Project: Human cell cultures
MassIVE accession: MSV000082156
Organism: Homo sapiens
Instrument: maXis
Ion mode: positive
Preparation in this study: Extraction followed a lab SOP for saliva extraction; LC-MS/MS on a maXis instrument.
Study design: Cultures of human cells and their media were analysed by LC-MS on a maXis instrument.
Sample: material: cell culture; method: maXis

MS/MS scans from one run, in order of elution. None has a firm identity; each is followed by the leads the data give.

{"Id": "S1", "RtSec": 77, "PrecursorMz": 180.0680, "mz": [99.044, 105.035, 106.036, 134.058, 163.962, 180.071], "i": [22, 100, 22, 20, 14, 20], "ion": ["C5H7O2+ (loss of C4H3NO)", "C7H5O+ (loss of C2H5NO2)", "", "", "", ""]}
Call: Ion formula probably C9H10NO3+.

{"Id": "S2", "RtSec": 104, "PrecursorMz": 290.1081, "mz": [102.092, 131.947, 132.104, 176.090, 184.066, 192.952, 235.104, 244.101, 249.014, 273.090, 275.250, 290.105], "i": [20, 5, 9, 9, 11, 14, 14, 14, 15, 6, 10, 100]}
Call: Mass differences fit CH2O2 to 244.101. Low-mass fragments fit 132.104 C6H14NO2+.

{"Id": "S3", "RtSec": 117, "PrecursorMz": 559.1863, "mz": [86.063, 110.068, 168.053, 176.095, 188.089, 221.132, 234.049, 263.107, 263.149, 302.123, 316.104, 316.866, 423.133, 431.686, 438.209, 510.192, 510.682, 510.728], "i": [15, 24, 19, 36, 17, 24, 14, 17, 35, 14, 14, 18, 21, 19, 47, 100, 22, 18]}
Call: Tentative formulas, best first: C24H32N4NaO8S+ (score 0.13, explains 78%).

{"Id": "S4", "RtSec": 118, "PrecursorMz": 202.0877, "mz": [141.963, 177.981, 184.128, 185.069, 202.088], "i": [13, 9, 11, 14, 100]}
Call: Ion formula probably C12H12NO2+.

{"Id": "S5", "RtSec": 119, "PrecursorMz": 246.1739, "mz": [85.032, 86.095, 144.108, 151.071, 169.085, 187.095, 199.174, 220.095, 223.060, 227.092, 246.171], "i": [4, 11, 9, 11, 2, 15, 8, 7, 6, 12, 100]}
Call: Ion formula probably C12H24NO4+. This scan alone may not settle the call.

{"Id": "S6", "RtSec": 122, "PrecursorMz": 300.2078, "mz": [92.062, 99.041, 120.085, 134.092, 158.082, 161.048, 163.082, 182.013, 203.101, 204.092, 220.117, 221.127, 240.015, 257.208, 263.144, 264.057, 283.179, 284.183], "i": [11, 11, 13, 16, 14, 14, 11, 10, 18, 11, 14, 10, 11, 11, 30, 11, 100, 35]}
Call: Mass differences fit NH3 to 283.179.

{"Id": "S7", "RtSec": 127, "PrecursorMz": 413.1493, "mz": [120.064, 136.065, 142.940, 148.078, 162.040, 218.075, 229.077, 281.101, 282.108, 334.083, 413.144], "i": [7, 23, 13, 8, 48, 11, 7, 100, 9, 8, 10], "ion": ["", "", "", "C9H10NO+", "", "", "C4H13N4O7+", "C10H13N6O4+", "", "C13H12N5O6+ (loss of C2H9NO2)", "C15H21N6O8+ precursor"]}
Call: [M+H]+ of C15H20N6O8, probably N6-Threonylcarbamoyladenosine, CC(O)C(NC(=O)Nc1ncnc2c1ncn2C1OC(CO)C(O)C1O)C(=O)O.
Structure candidates for C15H20N6O8 [M+H]+, most likely first: N6-Threonylcarbamoyladenosine, CC(O)C(NC(=O)Nc1ncnc2c1ncn2C1OC(CO)C(O)C1O)C(=O)O: 73%; not listed: 27%

{"Id": "S8", "RtSec": 132, "PrecursorMz": 295.0988, "mz": [120.043, 169.061, 176.060, 179.109, 180.027, 180.062, 195.100, 217.112, 249.091, 279.211], "i": [25, 13, 100, 9, 11, 12, 6, 11, 10, 12], "ion": ["", "", "", "", "", "", "", "", "C13H9N6+ (loss of CH2O2)", ""]}
Call: [M+H-H2O]+ of C14H12N6O3; probably Pteroic acid, Nc1nc(O)c2nc(CNc3ccc(C(=O)O)cc3)cnc2n1 or a near isomer. This scan alone may not settle the call.
Structure candidates for C14H12N6O3 [M+H-H2O]+, most likely first: Pteroic acid, Nc1nc(O)c2nc(CNc3ccc(C(=O)O)cc3)cnc2n1: 24%; not listed: 76%

{"Id": "S9", "RtSec": 133, "PrecursorMz": 271.0372, "mz": [92.052, 101.065, 108.046, 115.046, 156.013, 157.010, 157.027, 158.006, 184.113, 186.009, 222.032, 249.050], "i": [17, 9, 13, 7, 100, 12, 8, 6, 4, 6, 4, 7], "ion": ["", "", "C6H6NO+", "", "C6H6NO2S+", "", "", "", "", "", "C9H8N3O2S+ (loss of H3NS)", ""]}
Call: [M+H]+ of C9H10N4O2S2; best candidate, uncertain: sulfamethizole, Cc1nnc(NS(=O)(=O)c2ccc(N)cc2)s1.
Structure candidates for C9H10N4O2S2 [M+H]+, most likely first: sulfamethizole, Cc1nnc(NS(=O)(=O)c2ccc(N)cc2)s1: 68%; not listed: 32%

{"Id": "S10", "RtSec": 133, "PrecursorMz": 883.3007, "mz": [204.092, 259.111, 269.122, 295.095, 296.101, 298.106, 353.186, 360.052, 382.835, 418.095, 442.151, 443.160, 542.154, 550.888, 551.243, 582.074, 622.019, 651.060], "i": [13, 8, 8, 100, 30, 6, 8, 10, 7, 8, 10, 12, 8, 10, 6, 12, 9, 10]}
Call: Ion formula probably C38H39N14O12+. This ion alone may not settle the call.

{"Id": "S11", "RtSec": 140, "PrecursorMz": 313.1098, "mz": [106.039, 109.105, 127.047, 133.082, 138.063, 176.058, 177.070, 180.108, 196.128, 211.236, 213.114, 263.146, 267.041, 295.094, 296.088, 296.122, 303.803, 313.107], "i": [44, 36, 9, 23, 26, 96, 17, 9, 26, 20, 17, 20, 27, 92, 13, 17, 16, 100], "ion": ["C5H4N3+", "", "", "", "", "C7H6N5O+", "", "", "", "", "C12H13N4+ (loss of C2N2O3)", "", "", "C14H11N6O2+ (loss of H2O)", "", "", "", "C14H13N6O3+ precursor"]}
Call: [M+H]+ of C14H12N6O3; best candidate, uncertain: Pteroic acid, Nc1nc(O)c2nc(CNc3ccc(C(=O)O)cc3)cnc2n1.
Structure candidates for C14H12N6O3 [M+H]+, most likely first: Pteroic acid, Nc1nc(O)c2nc(CNc3ccc(C(=O)O)cc3)cnc2n1: 64%; not listed: 36%

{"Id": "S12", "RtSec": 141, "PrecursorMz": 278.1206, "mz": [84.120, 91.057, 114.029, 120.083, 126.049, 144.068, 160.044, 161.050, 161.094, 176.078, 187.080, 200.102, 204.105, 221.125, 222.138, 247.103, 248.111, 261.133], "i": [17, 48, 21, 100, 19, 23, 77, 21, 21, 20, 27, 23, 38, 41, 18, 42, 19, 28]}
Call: Mass differences fit CH2O to 248.111.

{"Id": "S13", "RtSec": 147, "PrecursorMz": 388.2601, "mz": [121.066, 133.084, 133.110, 176.095, 177.117, 195.178, 205.093, 258.133, 265.163, 283.188, 285.150, 286.106, 340.206, 371.226, 372.234, 373.233, 373.965, 388.261], "i": [17, 20, 9, 9, 11, 9, 9, 13, 9, 8, 7, 7, 11, 100, 11, 9, 8, 9], "ion": ["C8H9O+", "", "", "", "", "", "", "", "", "", "", "", "", "C16H35O9+ (loss of NH3)", "", "", "", ""]}
Call: [M+NH4]+ of C16H34O9, probably Octaethylene glycol, OCCOCCOCCOCCOCCOCCOCCOCCO. This scan alone may not settle the call.
Structure candidates for C16H34O9 [M+NH4]+, most likely first: Octaethylene glycol, OCCOCCOCCOCCOCCOCCOCCOCCO: 80%; not listed: 20%

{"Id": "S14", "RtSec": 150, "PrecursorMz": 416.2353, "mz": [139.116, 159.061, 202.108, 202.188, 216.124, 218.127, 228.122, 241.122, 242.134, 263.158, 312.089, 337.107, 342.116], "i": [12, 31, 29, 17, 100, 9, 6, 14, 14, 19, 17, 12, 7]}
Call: Ion formula probably C20H34NO8+. This scan alone may not settle the call.

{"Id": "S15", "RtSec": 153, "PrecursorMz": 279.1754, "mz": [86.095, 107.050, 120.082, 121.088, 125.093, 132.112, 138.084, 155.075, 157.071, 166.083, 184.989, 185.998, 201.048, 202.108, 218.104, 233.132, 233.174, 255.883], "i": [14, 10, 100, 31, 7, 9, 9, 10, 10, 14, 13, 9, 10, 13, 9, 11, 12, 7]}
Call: Mass differences fit C2H6O to 233.132. Low-mass fragments fit 132.112 C5H14N3O+. Tentative formulas, best first: C15H23N2O3+ (score 0.14, explains 36%).

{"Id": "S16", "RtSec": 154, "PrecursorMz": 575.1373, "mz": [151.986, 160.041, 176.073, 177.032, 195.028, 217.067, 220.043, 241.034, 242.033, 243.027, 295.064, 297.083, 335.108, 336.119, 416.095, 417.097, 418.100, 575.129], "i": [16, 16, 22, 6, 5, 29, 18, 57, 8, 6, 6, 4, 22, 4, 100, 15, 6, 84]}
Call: Tentative formulas, best first: C22H27N2O16+ (score 0.10, explains 100%).

{"Id": "S17", "RtSec": 155, "PrecursorMz": 285.0256, "mz": [92.054, 108.044, 141.116, 156.013, 157.014, 158.010, 285.022], "i": [7, 12, 4, 100, 13, 5, 83], "ion": ["", "", "", "C6H6NO2S+", "", "", "C10H10ClN4O2S+ precursor"]}
Call: [M+H]+ of C10H9ClN4O2S, probably Sulfachloropyridazine, Nc1ccc(S(=O)(=O)Nc2ccc(Cl)nn2)cc1.
Structure candidates for C10H9ClN4O2S [M+H]+, most likely first: Sulfachloropyridazine, Nc1ccc(S(=O)(=O)Nc2ccc(Cl)nn2)cc1: 89%; Sulfaclozine, Nc1ccc(S(=O)(=O)Nc2cncc(Cl)n2)cc1: 4%; not listed: 7%

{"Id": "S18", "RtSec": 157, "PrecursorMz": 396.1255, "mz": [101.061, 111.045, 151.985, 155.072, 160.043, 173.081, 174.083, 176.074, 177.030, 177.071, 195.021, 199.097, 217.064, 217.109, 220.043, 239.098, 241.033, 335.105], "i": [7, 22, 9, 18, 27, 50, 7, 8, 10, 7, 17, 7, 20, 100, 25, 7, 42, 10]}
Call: Tentative formulas, best first: C17H22N3O6S+ (score 0.38, explains 97%).

{"Id": "S19", "RtSec": 158, "PrecursorMz": 217.1109, "mz": [89.062, 101.060, 111.046, 112.049, 129.056, 155.071, 173.081, 174.085, 199.094, 217.108], "i": [1, 1, 5, 1, 2, 12, 26, 3, 3, 100], "ion": ["C4H9O2+", "C5H9O2+", "C6H7O2+", "", "C6H9O3+ (loss of C4H8O2)", "C8H11O3+ (loss of C2H6O2)", "C8H13O4+ (loss of C2H4O)", "", "", "C10H17O5+ precursor"]}
Call: [M+H]+ of C10H16O5; best candidate, uncertain: Lactone G (AA-DEG), O=C1CCCCC(=O)OCCOCCO1. This scan alone may not settle the call.
Structure candidates for C10H16O5 [M+H]+, most likely first: Lactone G (AA-DEG), O=C1CCCCC(=O)OCCOCCO1: 53%; not listed: 47%

{"Id": "S20", "RtSec": 160, "PrecursorMz": 323.1757, "mz": [111.047, 112.102, 145.057, 155.074, 173.084, 199.098, 217.106, 218.116, 239.094, 262.143, 323.178], "i": [7, 4, 4, 17, 37, 4, 100, 14, 6, 5, 7], "ion": ["", "", "", "", "", "", "C10H17O5+", "", "C12H15O5+ (loss of C2H12O3)", "", ""]}
Call: [M+H]+ of C14H26O8, probably bis[2-(2-hydroxyethoxy)ethyl] hexanedioate, O=C(CCCCC(=O)OCCOCCO)OCCOCCO. Class: Fatty Acyls.
Structure candidates for C14H26O8 [M+H]+, most likely first: bis[2-(2-hydroxyethoxy)ethyl] hexanedioate, O=C(CCCCC(=O)OCCOCCO)OCCOCCO: 71%; not listed: 29%

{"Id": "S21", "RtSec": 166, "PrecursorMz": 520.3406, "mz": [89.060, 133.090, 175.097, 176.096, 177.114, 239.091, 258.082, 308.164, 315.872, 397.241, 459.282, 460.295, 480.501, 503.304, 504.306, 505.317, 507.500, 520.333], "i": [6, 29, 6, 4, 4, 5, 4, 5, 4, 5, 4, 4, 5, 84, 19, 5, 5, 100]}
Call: Low-mass fragments fit 89.060 C4H9O2+. Tentative formulas, best first: C26H51NO7P+ (score 0.09, explains 81%).

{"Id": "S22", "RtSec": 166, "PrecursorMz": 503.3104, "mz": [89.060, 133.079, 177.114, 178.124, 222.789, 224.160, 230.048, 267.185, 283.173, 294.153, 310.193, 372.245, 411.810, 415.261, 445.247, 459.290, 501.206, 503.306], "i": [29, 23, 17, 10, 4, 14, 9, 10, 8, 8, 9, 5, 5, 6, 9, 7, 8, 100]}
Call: Ion formula C22H47O12+; adduct and structure open. This scan alone may not settle the call.

{"Id": "S23", "RtSec": 168, "PrecursorMz": 353.1223, "mz": [100.041, 114.037, 128.054, 136.076, 160.043, 161.046, 174.059, 175.061, 176.060, 177.101, 217.061, 220.045, 263.116, 292.095, 309.126, 310.128, 335.111, 353.118], "i": [7, 8, 31, 8, 94, 8, 53, 7, 5, 7, 9, 5, 8, 6, 100, 22, 11, 64], "ion": ["C4H6NO2+", "C5H8NS+", "C6H10NS+", "C8H10NO+", "C6H10NO2S+", "", "C7H12NO2S+", "", "", "", "C11H9N2O3+", "C11H10NO2S+", "", "", "C15H21N2O3S+ (loss of CO2)", "", "C16H19N2O4S+ (loss of H2O)", "C16H21N2O5S+ precursor"]}
Call: [M+H]+ of C16H20N2O5S; best candidate, uncertain: Benzylpenicilloic acid, CC1(C)SC(C(NC(=O)Cc2ccccc2)C(=O)O)NC1C(=O)O.
Structure candidates for C16H20N2O5S [M+H]+, most likely first: Benzylpenicilloic acid, CC1(C)SC(C(NC(=O)Cc2ccccc2)C(=O)O)NC1C(=O)O: 66%; CC1(C)C(C(=O)O)N2C(=O)C(NC(=O)Cc3ccccc3)C2[SH]1O: 7%; not listed: 27%

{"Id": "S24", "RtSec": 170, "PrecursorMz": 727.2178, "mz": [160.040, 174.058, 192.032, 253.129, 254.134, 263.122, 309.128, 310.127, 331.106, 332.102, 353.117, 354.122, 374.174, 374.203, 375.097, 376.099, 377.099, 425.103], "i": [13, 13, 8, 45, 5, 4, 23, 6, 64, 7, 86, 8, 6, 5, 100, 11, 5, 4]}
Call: Ion formula probably C32H40N4NaO10S2+. This ion alone may not settle the call.

{"Id": "S25", "RtSec": 176, "PrecursorMz": 375.1042, "mz": [116.071, 196.082, 231.113, 231.145, 253.130, 254.136, 291.066, 331.106, 332.110], "i": [47, 4, 5, 5, 37, 12, 10, 100, 23], "ion": ["C5H10NO2+", "", "", "", "C14H18N2NaO+", "", "", "C15H20N2NaO3S+ (loss of CO2)", ""]}
Call: C16H20N2NaO5S+; most likely C16H20N2O5S as [M+Na]+. No structure assigned. This scan alone may not settle the call.
Structure candidates for C16H20N2O5S [M+Na]+, most likely first: Benzylpenicilloic acid, CC1(C)SC(C(NC(=O)Cc2ccccc2)C(=O)O)NC1C(=O)O: 34%; CC(C)(S)C(NC=C(NC(=O)Cc1ccccc1)C(=O)O)C(=O)O: 6%; CC1(C)C(C(=O)O)N2C(=O)C(NC(=O)Cc3ccccc3)C2[SH]1O: 3%; not listed: 57%
